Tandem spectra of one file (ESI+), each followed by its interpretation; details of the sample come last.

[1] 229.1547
Major (25-100%): 229.155 [precursor], 142.086 [C7H12NO2+ loss of C4H9NO] | Minor (0-25%): 114.054 [C5H8NO2+ loss of C6H13NO], 143.090, 114.091 [C6H12NO+ loss of C5H9NO2], 114.086, 130.834, 128.068, 167.070, 188.106, 227.230, 223.770, 170.080, 129.964
Assignment: [M]+ of C11H21N2O3; best candidate, uncertain: Tmap, CC(C(=O)N1CCCC1C(=O)[O-])[N+](C)(C)C. A better scan would help confirm this. Elutes at 0.9 min. CE 15.
Possible structures for C11H20N2O3 [M]+ (probability): 0.63 Tmap, CC(C(=O)N1CCCC1C(=O)[O-])[N+](C)(C)C; 0.37 none of these

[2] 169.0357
Major (25-100%): 141.041 [C4H5N4O2+ loss of CO], 169.037 [precursor], 152.009, 156.064 | Minor (0-25%): 126.030 [C4H4N3O2+ loss of HNCO], 124.015 [C4H2N3O2+ loss of CH3NO], 142.043, 151.026 [C5H3N4O2+ loss of H2O], 167.075, 124.087, 120.953, 152.029, 104.047, 126.079
Assignment: Likely Uric acid, O=c1[nH]c(=O)c2[nH]c(O)nc2[nH]1 (C5H4N4O3, [M+H]+). Class: Imidazopyrimidines. Elutes at 0.9 min. CE 15.
Possible structures for C5H4N4O3 [M+H]+ (probability): 0.84 Uric acid, O=c1[nH]c(=O)c2[nH]c(O)nc2[nH]1; 0.09 7-hydroxy-3H-purine-2,6-dione, O=c1[nH]c(=O)c2c(ncn2O)[nH]1; 0.04 2,4-dihydro-1H-pyrazolo[4,3-d]pyrimidine-3,5,7-trione, O=c1[nH]c(=O)c2[nH][nH]c(=O)c2[nH]1; 0.03 none of these

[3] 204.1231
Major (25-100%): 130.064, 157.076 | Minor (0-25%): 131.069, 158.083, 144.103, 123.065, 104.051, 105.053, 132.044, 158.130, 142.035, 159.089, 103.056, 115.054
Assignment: Ion formula probably C9H18NO4+. Elutes at 0.9 min. CE 15.

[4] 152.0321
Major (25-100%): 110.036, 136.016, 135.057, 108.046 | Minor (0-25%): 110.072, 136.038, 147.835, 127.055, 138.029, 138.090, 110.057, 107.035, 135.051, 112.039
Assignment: Fragments with one fitting formula: 138.029 C5H4N3O2+. No formula scored well. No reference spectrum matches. Elutes at 0.9 min. CE 15.

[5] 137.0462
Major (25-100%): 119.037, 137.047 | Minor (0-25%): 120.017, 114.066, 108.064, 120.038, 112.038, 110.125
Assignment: Ion formula probably C5H5N4O+. Elutes at 0.9 min. CE 15.

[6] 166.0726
Major (25-100%): 149.046 [C6H5N4O+ loss of NH3], 166.072 [precursor], 124.050 [C5H6N3O+ loss of CH2N2], 110.035 [C4H4N3O+ loss of C2H4N2] | Minor (0-25%): 135.029 [C5H3N4O+ loss of CH5N], 107.024 [C5H3N2O+ loss of CH5N3], 141.039, 150.049, 109.051, 150.042, 121.047, 107.036, 134.045, 125.054
Assignment: Tentatively 1-Methylguanine, Cn1c(N)nc2nc[nH]c2c1=O or a related isomer (C6H7N5O, [M+H]+). Class: Imidazopyrimidines. Elutes at 1.0 min. CE 15.
Possible structures for C6H7N5O [M+H]+ (probability): 0.21 1-Methylguanine, Cn1c(N)nc2nc[nH]c2c1=O; 0.12 O6-MeG, COc1nc(N)nc2nc[nH]c12; 0.12 Cn1c(=O)[nH]c2[nH]cnc2c1=N; 0.55 none of these

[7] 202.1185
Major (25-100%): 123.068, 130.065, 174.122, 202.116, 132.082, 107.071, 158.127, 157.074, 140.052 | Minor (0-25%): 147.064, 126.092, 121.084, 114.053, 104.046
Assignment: Fragments with one fitting formula: 107.071 C4H11O3+. No formula scored well. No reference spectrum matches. Elutes at 1.0 min. CE 15.

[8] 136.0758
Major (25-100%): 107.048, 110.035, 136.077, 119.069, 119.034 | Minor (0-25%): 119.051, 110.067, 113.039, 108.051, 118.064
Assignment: Ion formula probably C8H10NO+. Elutes at 1.0 min. CE 15.

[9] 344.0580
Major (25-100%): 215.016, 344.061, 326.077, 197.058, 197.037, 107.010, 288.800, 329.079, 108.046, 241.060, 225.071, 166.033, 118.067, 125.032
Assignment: Precursor loses C5H7NO3 to 215.016. No formula scored well. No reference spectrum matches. Elutes at 1.1 min. CE 15.

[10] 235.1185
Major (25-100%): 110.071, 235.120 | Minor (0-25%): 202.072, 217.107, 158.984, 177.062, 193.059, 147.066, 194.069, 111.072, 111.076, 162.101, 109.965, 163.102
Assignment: Ion formula C11H15N4O2+; adduct and structure open. A better scan would help confirm this. Elutes at 1.1 min. CE 15.

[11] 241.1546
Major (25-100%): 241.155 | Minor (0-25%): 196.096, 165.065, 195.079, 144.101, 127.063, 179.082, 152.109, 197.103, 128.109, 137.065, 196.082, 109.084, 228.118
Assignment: Ion formula probably C12H21N2O3+. A better scan would help confirm this. Elutes at 1.1 min. CE 15.

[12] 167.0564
Major (25-100%): 149.045 [C6H5N4O+ loss of H2O], 110.036 [C4H4N3O+ loss of C2H3NO] | Minor (0-25%): 150.046, 156.066, 167.054, 135.034, 167.058 [precursor], 110.068, 107.048, 141.040 [C4H5N4O2+ loss of C2H2], 100.075, 140.048, 139.039, 124.112
Assignment: Likely formula C6H6N4O2 ([M+H]+, ion C6H7N4O2+). A better scan would help confirm this. Elutes at 1.2 min. CE 15.
Possible structures for C6H6N4O2 [M+H]+ (probability): 0.18 2-methoxy-1,7-dihydropurin-6-one, COc1nc2nc[nH]c2c(=O)[nH]1; 0.16 1-Methylxanthine, Cn1c(=O)[nH]c2nc[nH]c2c1=O; 0.03 9-hydroxy-6-methoxypurine, COc1ncnc2c1ncn2O; 0.63 none of these

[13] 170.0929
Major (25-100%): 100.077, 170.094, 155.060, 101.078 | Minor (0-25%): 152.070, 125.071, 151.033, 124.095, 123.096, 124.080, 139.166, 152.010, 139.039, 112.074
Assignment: Ion formula probably C7H12N3O2+. Much of the strong signal is not assigned to this ion. Elutes at 1.2 min. CE 15.

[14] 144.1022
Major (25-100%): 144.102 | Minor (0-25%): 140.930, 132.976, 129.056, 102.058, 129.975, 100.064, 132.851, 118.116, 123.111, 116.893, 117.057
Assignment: Ion formula C7H14NO2+; adduct and structure open. A better scan would help confirm this. Elutes at 1.3 min. CE 15.

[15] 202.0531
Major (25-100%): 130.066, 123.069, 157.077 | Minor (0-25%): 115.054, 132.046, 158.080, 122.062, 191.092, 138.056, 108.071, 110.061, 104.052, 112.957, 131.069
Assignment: Fragments with one fitting formula: 138.056 C7H8NO2+, 130.066 C9H8N+, 110.061 C6H8NO+. Possible markers: 130.066 (indole methylene). No formula scored well. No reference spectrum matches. Elutes at 1.3 min. CE 15.

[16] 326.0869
Major (25-100%): 150.055 [C8H8NO2+ loss of C6H8O6] | Minor (0-25%): 133.033, 104.049 [C7H6N+], 132.044 [C8H6NO+ loss of C6H10O7], 164.043, 121.029 [C7H5O2+], 122.060 [C7H8NO+], 133.056, 234.009, 164.931, 126.057, 152.071, 186.977, 151.061
Assignment: Likely formula C14H15NO8 ([M+H]+, ion C14H16NO8+). Class: Organooxygen compounds. Elutes at 1.3 min. CE 15.

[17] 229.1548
Major (25-100%): 229.155 [precursor], 142.086 [C7H12NO2+ loss of C4H9NO] | Minor (0-25%): 143.090, 114.092 [C6H12NO+ loss of C5H9NO2], 114.055 [C5H8NO2+ loss of C6H13NO], 124.075 [C7H10NO+ loss of C4H11NO2], 133.111, 196.780, 115.096, 168.924, 114.131, 126.094, 132.904, 161.922
Assignment: [M]+ of C11H21N2O3; best candidate, uncertain: Tmap, CC(C(=O)N1CCCC1C(=O)[O-])[N+](C)(C)C. Elutes at 1.4 min. CE 15.
Possible structures (probability): 0.67 Tmap, CC(C(=O)N1CCCC1C(=O)[O-])[N+](C)(C)C as [M]+; 0.03 C[N+](C)(C)CCC(=O)N1CCCC1C(=O)O as [M]+ (in silico); 0.30 none of these

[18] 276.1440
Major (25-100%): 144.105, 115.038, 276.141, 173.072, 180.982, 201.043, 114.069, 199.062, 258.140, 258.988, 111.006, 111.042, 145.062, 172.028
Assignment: No formula scored well. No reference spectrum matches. Elutes at 1.4 min. CE 15.

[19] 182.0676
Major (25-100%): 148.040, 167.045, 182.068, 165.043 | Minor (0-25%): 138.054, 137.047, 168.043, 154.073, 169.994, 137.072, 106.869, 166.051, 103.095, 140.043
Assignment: Ion formula C6H8N5O2+; adduct and structure open. A better scan would help confirm this. Elutes at 1.5 min. CE 15.

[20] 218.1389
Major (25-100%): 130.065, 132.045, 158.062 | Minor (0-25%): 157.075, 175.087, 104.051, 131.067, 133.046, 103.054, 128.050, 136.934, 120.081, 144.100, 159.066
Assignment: No formula scored well. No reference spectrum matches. Elutes at 1.5 min. CE 15.

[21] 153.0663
Major (25-100%): 153.066 [precursor], 108.045 [C6H6NO+ loss of CH3NO], 110.060 [C6H8NO+ loss of HNCO], 130.063, 136.038 [C7H6NO2+ loss of NH3] | Minor (0-25%): 110.072, 148.113, 137.045, 139.005, 122.025 [C6H4NO2+ loss of CH5N], 129.062, 140.049, 109.055, 126.051
Assignment: Likely formula C7H8N2O2 ([M+H]+, ion C7H9N2O2+). Elutes at 1.5 min. CE 15.
Possible structures for C7H8N2O2 [M+H]+ (probability): 0.21 N1-Methyl-2-pyridone-5-carboxamide, Cn1cc(C(N)=O)ccc1=O; 0.79 none of these

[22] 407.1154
Major (25-100%): 231.086, 407.112 [precursor] | Minor (0-25%): 167.031 [C6H8NaO4+], 201.993, 124.989, 180.003, 223.837, 278.015, 233.985, 262.867, 164.987, 324.799, 361.071 [C12H18NaO11+ loss of C2H6O], 231.055
Assignment: Ion formula probably C14H24NaO12+. A better scan would help confirm this. Elutes at 1.6 min. CE 15.

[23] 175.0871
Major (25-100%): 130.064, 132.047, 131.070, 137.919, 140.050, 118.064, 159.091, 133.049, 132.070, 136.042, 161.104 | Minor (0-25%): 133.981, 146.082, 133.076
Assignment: Ion formula probably C10H11N2O+. Possibly formed in the source. Much of the strong signal is not assigned to this ion. Elutes at 1.6 min. CE 15.

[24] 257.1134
Major (25-100%): 108.045 [C6H6NO+ loss of C5H11NO4], 240.086 [C11H14NO5+ loss of NH3], 257.112 [precursor], 125.071 [C6H9N2O+ loss of C5H8O4] | Minor (0-25%): 114.068, 149.021, 156.016, 121.028 [C7H5O2+ loss of C4H12N2O3], 149.026, 111.056 [C5H7N2O+ loss of C6H10O4], 111.010, 126.081, 212.179, 241.090
Assignment: Ion formula probably C11H17N2O5+. Elutes at 1.6 min. CE 15.
Possible structures for C11H16N2O5 [M+H]+ (probability): 0.44 1-(beta-Ribofuranosyl)-1,4-dihydronicotinamide, NC(=O)C1=CN(C2OC(CO)C(O)C2O)C=CC1; 0.04 NC(=O)C1=CN(C2OC(CO)C(O)C2O)CC=C1; 0.52 none of these

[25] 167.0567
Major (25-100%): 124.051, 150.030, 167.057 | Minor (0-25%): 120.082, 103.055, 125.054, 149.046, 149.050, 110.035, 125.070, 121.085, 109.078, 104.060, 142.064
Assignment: Precursor loses NH3 to 150.030, HNCO to 124.051. Fragments with one fitting formula: 103.055 C8H7+. No formula scored well. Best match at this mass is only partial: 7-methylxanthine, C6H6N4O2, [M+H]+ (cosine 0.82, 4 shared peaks). Elutes at 1.6 min. CE 15.

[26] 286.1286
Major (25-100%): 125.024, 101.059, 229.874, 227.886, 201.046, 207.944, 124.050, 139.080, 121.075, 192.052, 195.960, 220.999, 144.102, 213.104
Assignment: Ion formula probably C13H20NO6+. A better scan would help confirm this. Much of the strong signal is not assigned to this ion. Elutes at 1.6 min. CE 15.

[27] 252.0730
Major (25-100%): 162.076 [C7H8N5+ loss of C2H2O4], 195.112, 192.053, 148.062, 167.119 | Minor (0-25%): 188.059, 121.051 [C5H5N4+ loss of C4H5NO4], 137.046 [C5H5N4O+ loss of C4H5NO3], 135.067 [C6H7N4+ loss of C3H3NO4], 136.062, 119.035, 188.053, 146.045, 163.075
Assignment: Ion formula probably C9H10N5O4+. Elutes at 1.6 min. CE 15.
Possible structures for C9H9N5O4 [M+H]+ (probability): 0.30 2-(9H-purin-6-ylamino)butanedioic acid, O=C(O)CC(Nc1ncnc2[nH]cnc12)C(=O)O; 0.70 none of these

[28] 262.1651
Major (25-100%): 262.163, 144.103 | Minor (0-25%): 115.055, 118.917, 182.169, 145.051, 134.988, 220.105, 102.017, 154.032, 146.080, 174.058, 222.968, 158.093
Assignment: Fragments with one fitting formula: 146.080 C6H12NO3+, 144.103 C7H14NO2+, 115.055 C9H7+. Ranked ion formulas (unconfirmed): C12H24NO5+, score 0.19. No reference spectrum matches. Elutes at 1.7 min. CE 15.

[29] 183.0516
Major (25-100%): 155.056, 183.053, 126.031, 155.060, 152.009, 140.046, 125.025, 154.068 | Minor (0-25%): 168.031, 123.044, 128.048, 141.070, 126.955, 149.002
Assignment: Precursor loses CH5N to 152.009, HNCO to 140.046. No formula scored well. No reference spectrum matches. Elutes at 1.7 min. CE 15.

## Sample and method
MS platform: Waters SYNAPT G2-S
